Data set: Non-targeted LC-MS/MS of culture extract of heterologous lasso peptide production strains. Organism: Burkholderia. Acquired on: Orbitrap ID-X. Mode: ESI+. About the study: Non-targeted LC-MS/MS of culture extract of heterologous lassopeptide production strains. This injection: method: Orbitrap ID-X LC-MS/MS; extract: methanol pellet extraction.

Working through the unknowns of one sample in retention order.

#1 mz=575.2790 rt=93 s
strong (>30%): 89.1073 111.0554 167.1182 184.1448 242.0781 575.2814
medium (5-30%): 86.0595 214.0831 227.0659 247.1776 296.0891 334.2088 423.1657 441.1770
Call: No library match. No formula scored well. Fragments with one fitting formula: 167.1182 C9H15N2O+, 111.0554 C5H7N2O+, 89.1073 C4H13N2+, 86.0595 C4H8NO+.

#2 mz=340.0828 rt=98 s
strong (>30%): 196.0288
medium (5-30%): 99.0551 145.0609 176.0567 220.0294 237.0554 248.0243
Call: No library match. Ranked ion formulas (unconfirmed): C16H16ClN3NaO2+ (score 0.10, explains 85%). Fragments with one fitting formula: 145.0609 C5H9N2O3+, 99.0551 C4H7N2O+.

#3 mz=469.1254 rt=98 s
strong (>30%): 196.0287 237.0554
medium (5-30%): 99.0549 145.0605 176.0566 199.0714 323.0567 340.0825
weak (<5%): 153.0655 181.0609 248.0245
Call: Likely formula C16H20N8O7S ([M+H]+, ion C16H21N8O7S+). Likely class: Carboxylic acids and derivatives.
Possible structures for C16H20N8O7S [M+H]+ (probability): NC(CCC(=O)NC(CSc1nc2nccnc2c(=O)n1N)C(=O)NCC(=O)O)C(=O)O (in silico), p=15% | Nc1nc2nc(SCC(NC(=O)CCC(N)C(=O)O)C(=O)NCC(=O)O)cnc2c(=O)[nH]1 (in silico), p=4% | Nc1nc2ncc(SCC(NC(=O)CCC(N)C(=O)O)C(=O)NCC(=O)O)nc2c(=O)[nH]1 (in silico), p=3% | not listed, p=78%
Fragment ions: 99.0549 C4H7N2O+ | 145.0605 C5H9N2O3+ | 153.0655 C7H9N2O2+ | 176.0566 C7H6N5O+ | 196.0287 C6H6N5OS+ | 340.0825 C11H14N7O4S+

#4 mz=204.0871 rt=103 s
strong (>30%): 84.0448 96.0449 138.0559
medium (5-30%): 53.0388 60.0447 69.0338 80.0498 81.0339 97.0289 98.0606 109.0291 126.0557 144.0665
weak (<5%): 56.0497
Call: Ion formula C8H14NO5+; adduct and structure open. Likely class: Organooxygen compounds.
Fragment ions: 53.0388 C4H5+ | 56.0497 C3H6N+ | 60.0447 C2H6NO+ | 69.0338 C4H5O+ | 80.0498 C5H6N+ | 81.0339 C5H5O+ | 84.0448 C4H6NO+ | 96.0449 C5H6NO+ | 97.0289 C5H5O2+ | 98.0606 C5H8NO+ | 109.0291 C6H5O2+ loss of C2H9NO3 | 126.0557 C6H8NO2+ loss of C2H6O3

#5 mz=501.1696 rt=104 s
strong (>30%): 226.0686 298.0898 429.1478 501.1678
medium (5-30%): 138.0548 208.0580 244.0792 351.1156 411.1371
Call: [M+Na]+ of C19H30N2O12, probably (NAG)(anNAM)-None, CC(=O)NC1C(OC2C3COC(O3)C(NC(C)=O)C2OC(C)C(=O)O)OC(CO)C(O)C1O.
Possible structures for C19H30N2O12 [M+Na]+ (probability): (NAG)(anNAM)-None, CC(=O)NC1C(OC2C3COC(O3)C(NC(C)=O)C2OC(C)C(=O)O)OC(CO)C(O)C1O, p=77% | not listed, p=23%
Fragment ions: 138.0548 C7H8NO2+ | 208.0580 C8H11NNaO4+ | 226.0686 C8H13NNaO5+ | 244.0792 C8H15NNaO6+ | 298.0898 C11H17NNaO7+ | 351.1156 C14H20N2NaO7+ | 411.1371 C16H24N2NaO9+ loss of C3H6O3 | 429.1478 C16H26N2NaO10+ loss of C3H4O2 | 501.1678 C19H30N2NaO12+ precursor

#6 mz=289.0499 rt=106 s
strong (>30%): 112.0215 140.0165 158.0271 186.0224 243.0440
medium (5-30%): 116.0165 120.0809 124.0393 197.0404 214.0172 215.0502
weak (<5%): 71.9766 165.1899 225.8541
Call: Likely formula C10H12N2O6S ([M+H]+, ion C10H13N2O6S+). Likely class: Carboxylic acids and derivatives.
Fragment ions: 112.0215 C5H6NS+ | 116.0165 C4H6NOS+ | 120.0809 C8H10N+ | 124.0393 C6H6NO2+ | 140.0165 C6H6NOS+ | 158.0271 C6H8NO2S+ | 186.0224 C7H8NO3S+ | 214.0172 C8H8NO4S+ loss of C2H5NO2 | 243.0440 C9H11N2O4S+ loss of CH2O2

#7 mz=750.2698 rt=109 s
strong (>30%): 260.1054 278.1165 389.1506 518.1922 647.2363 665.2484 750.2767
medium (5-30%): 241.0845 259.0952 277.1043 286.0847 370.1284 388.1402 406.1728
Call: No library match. Ranked ion formulas (unconfirmed): C38H44N3O11S+ (score 0.13, explains 96%).

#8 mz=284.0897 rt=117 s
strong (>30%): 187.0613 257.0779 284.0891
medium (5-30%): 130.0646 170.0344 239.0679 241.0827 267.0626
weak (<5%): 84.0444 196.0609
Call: Ion formula C14H15NNaO4+; adduct and structure open. Another ion of the same compound would help confirm this.

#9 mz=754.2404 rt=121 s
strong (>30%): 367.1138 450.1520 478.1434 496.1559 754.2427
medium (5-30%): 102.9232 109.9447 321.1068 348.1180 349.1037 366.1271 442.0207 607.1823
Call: [M+Na]+ of C30H37N9O13; best candidate, uncertain: N=c1nc(O)c2c([nH]1)NCC(CNc1ccc(C(=O)NC(CCC(=O)NC(CCC(=O)NC(CCC(=O)O)C(=O)O)C(=O)O)C(=O)O)cc1)N2C=O.
Possible structures for C30H37N9O13 [M+Na]+ (probability): N=c1nc(O)c2c([nH]1)NCC(CNc1ccc(C(=O)NC(CCC(=O)NC(CCC(=O)NC(CCC(=O)O)C(=O)O)C(=O)O)C(=O)O)cc1)N2C=O, p=56% | not listed, p=44%
Fragment ions: 607.1823 C22H30N7NaO12+• | 754.2427 C30H37N9NaO13+ precursor

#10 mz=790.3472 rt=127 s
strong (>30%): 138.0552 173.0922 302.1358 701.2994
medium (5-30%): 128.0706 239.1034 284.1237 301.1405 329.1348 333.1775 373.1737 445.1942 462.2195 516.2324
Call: [M+H]+ of C32H51N7O16; a weak lead is CC(=O)NC1C2OCC(O2)C(O)C1OC(C)C(=O)NC(C)C(=O)NC(CCC(=O)NC(CCCC(N)C(=O)O)C(=O)NC(C)C(=O)NC(C)C(=O)O)C(=O)O or something close to it. Likely class: Carboxylic acids and derivatives.
Possible structures (probability): CC(=O)NC1C2OCC(O2)C(O)C1OC(C)C(=O)NC(C)C(=O)NC(CCC(=O)NC(CCCC(N)C(=O)O)C(=O)NC(C)C(=O)NC(C)C(=O)O)C(=O)O as [M+H]+, p=6% | CC(=O)NC1C(O)OC(CO)C(O)C1OC(C)C(=O)NC(C)C(=O)NC(CCC(=O)NC(CCCC(N)C(=O)O)C(=O)NC(C)C(=O)NC(C)C(=O)O)C(=O)O as [M+H-H2O]+, p=4% | not listed, p=90%
Fragment ions: 128.0706 C6H10NO2+ | 138.0552 C7H8NO2+ | 173.0922 C7H13N2O3+ | 284.1237 C12H18N3O5+ | 301.1405 C14H17N6O2+ | 302.1358 C13H16N7O2+ | 333.1775 C13H25N4O6+ | 701.2994 C29H45N6O14+ loss of C3H7NO2

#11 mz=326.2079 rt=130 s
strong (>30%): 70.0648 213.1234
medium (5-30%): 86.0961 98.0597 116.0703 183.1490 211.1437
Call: [M+H]+ of C16H27N3O4; a weak lead is Ile-Pro-Pro, CCC(C)C(N)C(=O)N1CCCC1C(=O)N1CCCC1C(=O)O or something close to it.
Possible structures for C16H27N3O4 [M+H]+ (probability): Ile-Pro-Pro, CCC(C)C(N)C(=O)N1CCCC1C(=O)N1CCCC1C(=O)O, p=57% | Leu-Pro-Pro, CC(C)CC(N)C(=O)N1CCCC1C(=O)N1CCCC1C(=O)O, p=13% | not listed, p=30%
Fragment ions: 70.0648 C4H8N+ | 86.0961 C5H12N+ | 98.0597 C5H8NO+ | 116.0703 C5H10NO2+ | 183.1490 C10H19N2O+ | 211.1437 C11H19N2O2+ | 213.1234 C10H17N2O3+

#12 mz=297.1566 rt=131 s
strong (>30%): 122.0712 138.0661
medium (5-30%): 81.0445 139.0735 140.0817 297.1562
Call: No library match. Ranked ion formulas (unconfirmed): C13H21N4O4+ (score 0.58, explains 93%). If right, neutral C13H20N4O4, [M+H]+. If C13H21N4O4+: fragments: 140.0817 C6H10N3O+, 138.0661 C6H8N3O+, 122.0712 C6H8N3+, 81.0445 C4H5N2+.

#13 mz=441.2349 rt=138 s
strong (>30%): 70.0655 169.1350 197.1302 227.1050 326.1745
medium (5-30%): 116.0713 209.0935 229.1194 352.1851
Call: Likely formula C20H32N4O7 ([M+H]+, ion C20H33N4O7+). Likely class: Polypeptides.
Possible structures for C20H32N4O7 [M+H]+ (probability): CC(C)C(NC(=O)C1CCCN1)C(=O)NC(CCC(=O)O)C(=O)N1CCCC1C(=O)O (in silico), p=22% | not listed, p=78%
Fragment ions: 70.0655 C4H8N+ | 116.0713 C5H10NO2+ | 227.1050 C13H13N3O+• | 326.1745 C18H22N4O2+• | 352.1851 C17H26N3O5+ loss of C3H7NO2

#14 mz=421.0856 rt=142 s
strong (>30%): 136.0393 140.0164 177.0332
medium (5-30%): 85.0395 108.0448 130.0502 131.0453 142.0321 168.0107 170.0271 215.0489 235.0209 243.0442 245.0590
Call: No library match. Ranked ion formulas (unconfirmed): C22H17N2O5S+ (score 0.65, explains 97%). If right, neutral C22H16N2O5S, [M+H]+. If C22H17N2O5S+: peaks explained: 170.0271 C7H8NO2S+, 168.0107 C7H6NO2S+, 142.0321 C6H8NOS+, 140.0164 C6H6NOS+, 136.0393 C7H6NO2+, 131.0453 C4H7N2O3+, 130.0502 C5H8NO3+, 108.0448 C6H6NO+, 85.0395 C3H5N2O+.

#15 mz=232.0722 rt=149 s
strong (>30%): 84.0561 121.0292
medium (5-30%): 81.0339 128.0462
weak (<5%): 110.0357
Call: Likely formula C11H9N3O3 ([M+H]+, ion C11H10N3O3+).
Fragment ions: 81.0339 C5H5O+ | 84.0561 C3H6N3+ | 121.0292 C7H5O2+ | 128.0462 C4H6N3O2+

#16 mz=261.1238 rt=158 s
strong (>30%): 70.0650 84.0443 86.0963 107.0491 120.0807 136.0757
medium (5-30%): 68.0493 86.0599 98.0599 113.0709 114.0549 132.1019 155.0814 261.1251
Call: [M+H]+ of C14H16N2O3; probably cyclo(tyrosyl-prolyl), O=C1NC(Cc2ccc(O)cc2)C(=O)N2CCCC12 or a near isomer.
Possible structures for C14H16N2O3 [M+H]+ (probability): cyclo(Phe-4-Hyp), O=C1C(Cc2ccccc2)N=C(O)C2CC(O)CN12, p=28% | cyclo(tyrosyl-prolyl), O=C1NC(Cc2ccc(O)cc2)C(=O)N2CCCC12, p=25% | cyclo(-L-Phe-D-6-Hyp), O=C1C(Cc2ccccc2)N=C(O)C2(O)CCCN12, p=12% | not listed, p=35%
Fragment ions: 68.0493 C4H6N+ | 70.0650 C4H8N+ | 84.0443 C4H6NO+ | 86.0599 C4H8NO+ | 86.0963 C5H12N+ | 98.0599 C5H8NO+ | 107.0491 C7H7O+ | 113.0709 C5H9N2O+ | 114.0549 C5H8NO2+ | 120.0807 C8H10N+ | 136.0757 C8H10NO+ | 155.0814 C7H11N2O2+ | 261.1251 C14H17N2O3+ precursor

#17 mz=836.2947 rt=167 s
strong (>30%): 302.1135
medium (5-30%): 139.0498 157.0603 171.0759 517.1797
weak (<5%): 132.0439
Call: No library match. No formula scored well. Fragments with one fitting formula: 171.0759 C7H11N2O3+, 157.0603 C6H9N2O3+, 139.0498 C6H7N2O2+.

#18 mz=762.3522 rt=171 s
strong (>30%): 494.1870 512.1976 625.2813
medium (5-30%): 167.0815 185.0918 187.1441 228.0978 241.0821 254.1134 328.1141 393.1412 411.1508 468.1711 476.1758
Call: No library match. No formula scored well. Fragments with one fitting formula: 167.0815 C8H11N2O2+.

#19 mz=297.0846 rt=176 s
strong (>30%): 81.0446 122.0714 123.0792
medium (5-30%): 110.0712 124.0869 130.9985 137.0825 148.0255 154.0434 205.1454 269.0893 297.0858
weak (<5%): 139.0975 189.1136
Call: Best ion formula, uncertain: C12H17N4OS2+.
Fragment ions: 81.0446 C4H5N2+ | 110.0712 C5H8N3+ | 122.0714 C6H8N3+ | 123.0792 C6H9N3+• | 124.0869 C6H10N3+ | 130.9985 C5H7S2+ | 137.0825 C6H9N4+ | 139.0975 C6H11N4+ | 148.0255 C5H10NS2+ | 154.0434 C6H8N3S+ | 189.1136 C10H13N4+ | 205.1454 C11H17N4+ loss of COS2 | 269.0893 C11H17N4S2+ loss of CO | 297.0858 C12H17N4OS2+ precursor

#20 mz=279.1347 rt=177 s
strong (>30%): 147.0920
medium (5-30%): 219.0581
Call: [M+H]+ of C14H18N2O4, probably alpha-ribazole, Cc1cc2ncn(C3OC(CO)C(O)C3O)c2cc1C. Likely class: Nucleoside and nucleotide analogues.
Possible structures for C14H18N2O4 [M+H]+ (probability): alpha-ribazole, Cc1cc2ncn(C3OC(CO)C(O)C3O)c2cc1C, p=79% | not listed, p=21%
Fragment ions: 147.0920 C9H11N2+ (piece *n1cnc2cc(C)c(C)cc21)

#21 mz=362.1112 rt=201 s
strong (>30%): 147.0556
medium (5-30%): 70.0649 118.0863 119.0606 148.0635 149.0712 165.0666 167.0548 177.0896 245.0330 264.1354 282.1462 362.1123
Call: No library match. Ranked ion formulas (unconfirmed): C13H21N3O7P+ (score 0.23, explains 86%). Fragments with one fitting formula: 119.0606 C7H7N2+, 118.0863 C5H12NO2+, 70.0649 C4H8N+.

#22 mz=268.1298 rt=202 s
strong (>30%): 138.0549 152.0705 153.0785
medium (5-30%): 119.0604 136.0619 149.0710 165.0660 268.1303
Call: Likely formula C12H17N3O4 ([M+H]+, ion C12H18N3O4+).
Fragment ions: 119.0604 C7H7N2+ | 138.0549 C7H8NO2+ | 149.0710 C8H9N2O+ | 152.0705 C8H10NO2+ | 153.0785 C8H11NO2+• | 165.0660 C8H9N2O2+ | 268.1303 C12H18N3O4+ precursor

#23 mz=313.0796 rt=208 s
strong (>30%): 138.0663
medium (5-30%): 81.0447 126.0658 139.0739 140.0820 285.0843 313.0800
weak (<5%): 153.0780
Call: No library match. Ranked ion formulas (unconfirmed): C12H17N4O2S2+ (score 0.38, explains 94%). Fragments with one fitting formula: 140.0820 C6H10N3O+, 138.0663 C6H8N3O+, 126.0658 C5H8N3O+, 81.0447 C4H5N2+.

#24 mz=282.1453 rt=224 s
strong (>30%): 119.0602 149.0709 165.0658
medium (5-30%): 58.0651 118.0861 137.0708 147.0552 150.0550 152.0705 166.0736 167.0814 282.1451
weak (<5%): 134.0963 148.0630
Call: Best ion formula, uncertain: C13H20N3O4+.
Fragment ions: 58.0651 C3H8N+ | 118.0861 C5H12NO2+ | 119.0602 C7H7N2+ | 134.0963 C9H12N+ | 137.0708 C7H9N2O+ | 147.0552 C8H7N2O+ | 149.0709 C8H9N2O+ | 150.0550 C8H8NO2+ | 152.0705 C8H10NO2+ | 165.0658 C8H9N2O2+ | 167.0814 C8H11N2O2+ | 282.1451 C13H20N3O4+ precursor

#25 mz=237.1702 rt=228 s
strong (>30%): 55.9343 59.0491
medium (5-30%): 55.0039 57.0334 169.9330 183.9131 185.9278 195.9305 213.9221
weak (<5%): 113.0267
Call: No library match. No formula scored well. Fragments with one fitting formula: 59.0491 C3H7O+.

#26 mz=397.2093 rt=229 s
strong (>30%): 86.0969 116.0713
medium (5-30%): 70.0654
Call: Likely formula C18H28N4O6 ([M+H]+, ion C18H29N4O6+). Likely class: Polypeptides.
Possible structures for C18H28N4O6 [M+H]+ (probability): CC(C)CC(NC(=O)CNC(=O)C1CCC(=O)N1)C(=O)N1CCCC1C(=O)O (in silico), p=14% | CCC(C)C(NC(=O)CNC(=O)C1CCC(=O)N1)C(=O)N1CCCC1C(=O)O (in silico), p=6% | not listed, p=80%
Fragment ions: 70.0654 C4H8N+ | 86.0969 C5H12N+ | 116.0713 C5H10NO2+

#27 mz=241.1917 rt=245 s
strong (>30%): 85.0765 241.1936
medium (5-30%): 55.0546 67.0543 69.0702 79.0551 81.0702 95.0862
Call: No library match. Ranked ion formulas (unconfirmed): C13H25N2O2+ (score 0.74, explains 79%). If C13H25N2O2+: fragment formulas: 95.0862 C7H11+, 85.0765 C4H9N2+, 81.0702 C6H9+, 79.0551 C6H7+, 69.0702 C5H9+, 67.0543 C5H7+, 55.0546 C4H7+.

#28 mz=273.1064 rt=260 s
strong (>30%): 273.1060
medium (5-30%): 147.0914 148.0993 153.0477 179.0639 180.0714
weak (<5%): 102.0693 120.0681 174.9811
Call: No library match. Ranked ion formulas (unconfirmed): C15H17N2OS+ (score 0.88, explains 84%). If right, neutral C15H16N2OS, [M+H]+. If C15H17N2OS+: main product ions: 179.0639 C9H11N2S+, 153.0477 C7H9N2S+, 147.0914 C9H11N2+.

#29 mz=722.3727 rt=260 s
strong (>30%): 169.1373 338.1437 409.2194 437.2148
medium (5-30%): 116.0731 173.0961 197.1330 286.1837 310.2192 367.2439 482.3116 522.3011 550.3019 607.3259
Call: Likely formula C33H51N7O11 ([M+H]+, ion C33H52N7O11+). A better scan would help confirm this.
Fragment ions: 173.0961 C12H13O+ | 197.1330 C15H17+ | 286.1837 C7H24N7O5+ | 310.2192 C10H28N7O4+ | 338.1437 C13H24NO9+ | 437.2148 C19H29N6O6+ | 607.3259 C32H43N6O6+
